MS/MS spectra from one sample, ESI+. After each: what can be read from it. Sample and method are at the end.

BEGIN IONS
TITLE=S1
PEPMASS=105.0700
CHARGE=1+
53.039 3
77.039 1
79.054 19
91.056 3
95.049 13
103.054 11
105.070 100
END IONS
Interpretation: Composition C8H9+; not identified further. It comes off at 13.5 min.

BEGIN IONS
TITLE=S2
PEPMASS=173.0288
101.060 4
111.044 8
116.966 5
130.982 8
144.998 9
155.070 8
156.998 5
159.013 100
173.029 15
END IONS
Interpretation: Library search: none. No formula scored well. Low-mass fragments fit 111.044 C6H7O2+. It comes off at 13.5 min.

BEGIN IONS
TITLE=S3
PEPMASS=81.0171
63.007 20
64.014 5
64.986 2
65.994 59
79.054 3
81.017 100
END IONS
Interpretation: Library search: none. No formula scored well. Losses from the precursor: H2O to 63.007. It comes off at 13.5 min.

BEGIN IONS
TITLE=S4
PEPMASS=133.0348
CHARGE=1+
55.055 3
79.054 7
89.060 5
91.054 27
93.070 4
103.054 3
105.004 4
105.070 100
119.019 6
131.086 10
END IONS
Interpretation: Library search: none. No formula scored well. It comes off at 13.5 min.

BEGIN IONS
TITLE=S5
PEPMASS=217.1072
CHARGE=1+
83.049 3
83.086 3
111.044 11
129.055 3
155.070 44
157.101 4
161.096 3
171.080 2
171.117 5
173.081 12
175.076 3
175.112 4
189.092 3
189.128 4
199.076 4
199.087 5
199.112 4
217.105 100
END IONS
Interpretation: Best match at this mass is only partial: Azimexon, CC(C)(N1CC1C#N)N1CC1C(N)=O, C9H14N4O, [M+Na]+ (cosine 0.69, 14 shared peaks). Formula candidates: C10H17O5+, score 0.70. The first would be C10H16O5 as [M+H]+. If C10H17O5+: main product ions: 173.081 C8H13O4+, 155.070 C8H11O3+, 129.055 C6H9O3+, 111.044 C6H7O2+, 83.086 C6H11+, 83.049 C5H7O+. It comes off at 13.6 min.

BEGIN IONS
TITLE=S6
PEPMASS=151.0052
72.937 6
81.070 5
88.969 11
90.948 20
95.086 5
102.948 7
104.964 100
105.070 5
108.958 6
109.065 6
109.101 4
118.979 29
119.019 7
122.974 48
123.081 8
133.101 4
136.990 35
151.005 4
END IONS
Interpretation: Reads as inorganic or metal-containing ion. It comes off at 13.6 min.

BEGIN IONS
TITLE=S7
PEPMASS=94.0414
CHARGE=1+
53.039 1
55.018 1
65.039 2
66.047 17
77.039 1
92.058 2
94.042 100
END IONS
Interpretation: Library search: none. No formula scored well. Losses from the precursor: CO to 66.047. Low-mass fragments fit 65.039 C5H5+, 53.039 C4H5+. It comes off at 13.6 min.

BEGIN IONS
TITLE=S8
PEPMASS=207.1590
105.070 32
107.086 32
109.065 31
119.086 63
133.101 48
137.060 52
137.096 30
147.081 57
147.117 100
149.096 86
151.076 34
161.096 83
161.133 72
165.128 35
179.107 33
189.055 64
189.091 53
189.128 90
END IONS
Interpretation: Best ion formula, uncertain: C10H23O4+. This scan alone may not settle the call. It comes off at 13.6 min.

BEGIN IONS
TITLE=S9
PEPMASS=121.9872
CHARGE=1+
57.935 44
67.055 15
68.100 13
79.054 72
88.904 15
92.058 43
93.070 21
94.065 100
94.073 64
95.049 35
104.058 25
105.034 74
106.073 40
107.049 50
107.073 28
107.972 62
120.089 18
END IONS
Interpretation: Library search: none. No formula scored well. It comes off at 13.7 min.

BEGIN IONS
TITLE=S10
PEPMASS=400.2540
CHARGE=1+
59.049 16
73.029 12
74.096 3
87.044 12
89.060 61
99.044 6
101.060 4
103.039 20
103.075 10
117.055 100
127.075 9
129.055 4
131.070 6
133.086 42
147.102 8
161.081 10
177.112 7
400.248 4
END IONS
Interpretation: Ion C17H38NO9+, likely [M+NH4]+ of C17H34O9; structure open. Class: Carboxylic acids and derivatives. It comes off at 13.7 min.
Ranked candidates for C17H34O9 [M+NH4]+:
  CCOCCOCCOCCOCCOCCOCCOCC(=O)OC: 0.50
  CCOC(=O)CCOCCOCCOCCOCCOCCOCCO: 0.14
  other: 0.36
Peak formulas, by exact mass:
  m/z 59.049 C3H7O+
  m/z 73.029 C3H5O2+
  m/z 87.044 C4H7O2+
  m/z 89.060 C4H9O2+
  m/z 99.044 C5H7O2+
  m/z 101.060 C5H9O2+
  m/z 103.039 C4H7O3+
  m/z 103.075 C5H11O2+
  m/z 117.055 C5H9O3+
  m/z 127.075 C7H11O2+
  m/z 131.070 C6H11O3+
  m/z 133.086 C6H13O3+
  m/z 147.102 C7H15O3+
  m/z 161.081 C7H13O4+
  m/z 177.112 C8H17O4+

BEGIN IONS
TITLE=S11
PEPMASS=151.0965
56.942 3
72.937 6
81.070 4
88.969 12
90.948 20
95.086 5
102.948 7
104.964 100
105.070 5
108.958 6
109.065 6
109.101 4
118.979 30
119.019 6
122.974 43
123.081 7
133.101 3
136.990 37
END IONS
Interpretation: Ion C6H15O4+, likely [M+H]+ of C6H14O4; structure open. Some main peaks are unassigned, so the spectrum may be mixed. It comes off at 13.8 min.

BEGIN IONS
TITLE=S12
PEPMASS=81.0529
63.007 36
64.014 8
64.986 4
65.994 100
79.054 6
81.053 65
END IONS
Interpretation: Best ion formula, uncertain: C5H6N+. What was isolated is the M+1 isotope of that ion. It comes off at 13.8 min.

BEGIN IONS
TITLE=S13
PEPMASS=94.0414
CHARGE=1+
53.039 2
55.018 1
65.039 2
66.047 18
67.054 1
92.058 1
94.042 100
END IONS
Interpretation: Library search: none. No formula scored well. Losses from the precursor: CO to 66.047. Low-mass fragments fit 65.039 C5H5+, 53.039 C4H5+. It comes off at 13.8 min.

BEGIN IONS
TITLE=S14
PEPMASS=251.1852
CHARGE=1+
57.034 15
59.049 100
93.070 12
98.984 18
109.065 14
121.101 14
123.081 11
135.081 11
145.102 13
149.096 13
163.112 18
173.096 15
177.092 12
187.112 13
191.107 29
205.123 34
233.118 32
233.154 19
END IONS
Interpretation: Ion C12H27O5+, likely [M+H]+ of C12H26O5; structure open. This scan alone may not settle the call. It comes off at 13.8 min.
Ranked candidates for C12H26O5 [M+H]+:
  Tetrapropylene glycol, CC(O)COC(C)COC(C)COC(C)CO: 0.35
  other: 0.65
Peak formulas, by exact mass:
  m/z 57.034 C3H5O+
  m/z 59.049 C3H7O+
  m/z 93.070 C7H9+
  m/z 109.065 C7H9O+
  m/z 121.101 C9H13+
  m/z 123.081 C8H11O+
  m/z 135.081 C9H11O+
  m/z 149.096 C10H13O+
  m/z 163.112 C11H15O+

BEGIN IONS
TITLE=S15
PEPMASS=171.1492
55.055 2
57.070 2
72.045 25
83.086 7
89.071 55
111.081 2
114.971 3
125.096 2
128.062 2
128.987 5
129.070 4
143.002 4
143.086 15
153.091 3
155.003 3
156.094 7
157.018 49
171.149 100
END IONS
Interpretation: Tentatively 3-Cyclohexyl-1,1-dimethylurea, CN(C)C(=O)NC1CCCCC1 (C9H18N2O, [M+H]+). It comes off at 13.8 min.
Ranked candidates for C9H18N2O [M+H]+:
  3-Cyclohexyl-1,1-dimethylurea, CN(C)C(=O)NC1CCCCC1: 0.51
  other: 0.49
Peak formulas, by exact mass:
  m/z 72.045 C3H6NO+
  m/z 83.086 C6H11+
  m/z 89.071 C3H9N2O+
  m/z 171.149 C9H19N2O+ (precursor)

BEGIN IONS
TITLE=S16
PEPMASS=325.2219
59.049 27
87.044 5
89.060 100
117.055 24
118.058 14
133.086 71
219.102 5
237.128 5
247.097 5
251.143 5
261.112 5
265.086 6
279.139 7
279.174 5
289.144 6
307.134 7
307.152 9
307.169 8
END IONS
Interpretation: Ion C15H33O7+, likely [M+H]+ of C15H32O7; structure open. This scan alone may not settle the call. It comes off at 13.8 min.
Peak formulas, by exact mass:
  m/z 59.049 C3H7O+
  m/z 87.044 C4H7O2+
  m/z 89.060 C4H9O2+
  m/z 117.055 C5H9O3+
  m/z 133.086 C6H13O3+

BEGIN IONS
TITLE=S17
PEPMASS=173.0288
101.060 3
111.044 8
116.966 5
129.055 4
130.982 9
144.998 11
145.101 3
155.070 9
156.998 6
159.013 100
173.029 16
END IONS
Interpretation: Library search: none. No formula scored well. Losses from the precursor: C2H4 to 144.998. Low-mass fragments fit 111.044 C6H7O2+. It comes off at 13.8 min.

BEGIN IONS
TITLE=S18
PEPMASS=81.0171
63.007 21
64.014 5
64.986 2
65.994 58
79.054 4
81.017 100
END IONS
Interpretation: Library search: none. No formula scored well. Losses from the precursor: H2O to 63.007. It comes off at 13.9 min.

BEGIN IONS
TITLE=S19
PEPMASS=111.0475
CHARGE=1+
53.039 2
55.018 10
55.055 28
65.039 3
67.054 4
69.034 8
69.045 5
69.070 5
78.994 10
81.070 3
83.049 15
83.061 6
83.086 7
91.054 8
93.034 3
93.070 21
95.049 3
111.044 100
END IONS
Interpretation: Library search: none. No formula scored well. It comes off at 13.9 min.

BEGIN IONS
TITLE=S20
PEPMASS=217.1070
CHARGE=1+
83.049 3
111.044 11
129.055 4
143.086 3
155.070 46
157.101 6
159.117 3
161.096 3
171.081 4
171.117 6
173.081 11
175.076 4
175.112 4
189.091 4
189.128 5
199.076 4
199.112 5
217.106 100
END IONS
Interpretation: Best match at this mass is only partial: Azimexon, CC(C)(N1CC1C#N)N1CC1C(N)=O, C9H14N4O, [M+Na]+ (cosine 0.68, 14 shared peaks). Formula candidates: C10H17O5+, score 0.74. The first would be C10H16O5 as [M+H]+. If C10H17O5+: assigned ions: 173.081 C8H13O4+, 155.070 C8H11O3+, 129.055 C6H9O3+, 111.044 C6H7O2+, 83.049 C5H7O+. It comes off at 13.9 min.

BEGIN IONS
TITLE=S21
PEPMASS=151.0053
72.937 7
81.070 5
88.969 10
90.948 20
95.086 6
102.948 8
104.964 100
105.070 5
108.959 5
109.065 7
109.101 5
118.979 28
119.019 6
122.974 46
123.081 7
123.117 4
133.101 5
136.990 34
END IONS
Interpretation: Reads as inorganic or metal-containing ion. It comes off at 13.9 min.

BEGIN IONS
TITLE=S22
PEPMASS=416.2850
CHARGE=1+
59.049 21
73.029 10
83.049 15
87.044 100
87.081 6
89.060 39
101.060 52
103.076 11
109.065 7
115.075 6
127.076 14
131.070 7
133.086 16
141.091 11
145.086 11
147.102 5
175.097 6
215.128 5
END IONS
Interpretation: Best ion formula, uncertain: C18H42NO9+. It comes off at 13.9 min.
Ranked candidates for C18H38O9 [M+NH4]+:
  OCCOCCOCCOCCCOCCCOCCOCCOCCO: 0.38
  other: 0.62
Peak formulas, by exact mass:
  m/z 59.049 C3H7O+
  m/z 73.029 C3H5O2+
  m/z 83.049 C5H7O+
  m/z 87.044 C4H7O2+
  m/z 87.081 C5H11O+
  m/z 89.060 C4H9O2+
  m/z 101.060 C5H9O2+
  m/z 103.076 C5H11O2+
  m/z 109.065 C7H9O+
  m/z 115.075 C6H11O2+
  m/z 127.076 C7H11O2+
  m/z 131.070 C6H11O3+
  m/z 133.086 C6H13O3+
  m/z 141.091 C8H13O2+
  m/z 145.086 C7H13O3+
  m/z 147.102 C7H15O3+
  m/z 175.097 C8H15O4+
  m/z 215.128 C11H19O4+

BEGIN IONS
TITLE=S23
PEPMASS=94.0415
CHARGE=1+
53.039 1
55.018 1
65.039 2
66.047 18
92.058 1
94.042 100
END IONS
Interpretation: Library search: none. No formula scored well. Losses from the precursor: CO to 66.047. Low-mass fragments fit 65.039 C5H5+. It comes off at 14.0 min.

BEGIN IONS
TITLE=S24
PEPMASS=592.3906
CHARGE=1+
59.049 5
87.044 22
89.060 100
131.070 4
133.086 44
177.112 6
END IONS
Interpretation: Ion C26H58NO13+, likely [M+NH4]+ of C26H54O13; structure open. Class: Organooxygen compounds. It comes off at 14.0 min.
Ranked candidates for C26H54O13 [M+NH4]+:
  CCOCCOCCOCCOCCOCCOCCOCCOCCOCCOCCOCCOCCO: 0.43
  OCCOCCOCCOCCOCCOCCCCOCCOCCOCCOCCOCCOCCO: 0.05
  other: 0.52
Peak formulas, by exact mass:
  m/z 59.049 C3H7O+
  m/z 87.044 C4H7O2+
  m/z 89.060 C4H9O2+
  m/z 131.070 C6H11O3+
  m/z 133.086 C6H13O3+
  m/z 177.112 C8H17O4+

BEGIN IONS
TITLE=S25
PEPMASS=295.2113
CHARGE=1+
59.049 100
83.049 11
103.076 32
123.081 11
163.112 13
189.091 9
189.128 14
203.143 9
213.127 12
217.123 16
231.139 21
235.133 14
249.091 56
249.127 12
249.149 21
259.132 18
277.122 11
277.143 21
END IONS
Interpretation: Ion C14H31O6+, likely [M+H]+ of C14H30O6; structure open. It comes off at 14.0 min.

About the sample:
Mass spectrometer: Q Exactive HF
Preparation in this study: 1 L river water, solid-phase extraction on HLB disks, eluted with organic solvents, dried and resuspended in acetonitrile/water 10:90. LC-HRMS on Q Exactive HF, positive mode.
Setting: river, Luxembourg monitoring
Material: river surface water
Method: LC-HRMS Q Exactive HF, positive mode
Extract: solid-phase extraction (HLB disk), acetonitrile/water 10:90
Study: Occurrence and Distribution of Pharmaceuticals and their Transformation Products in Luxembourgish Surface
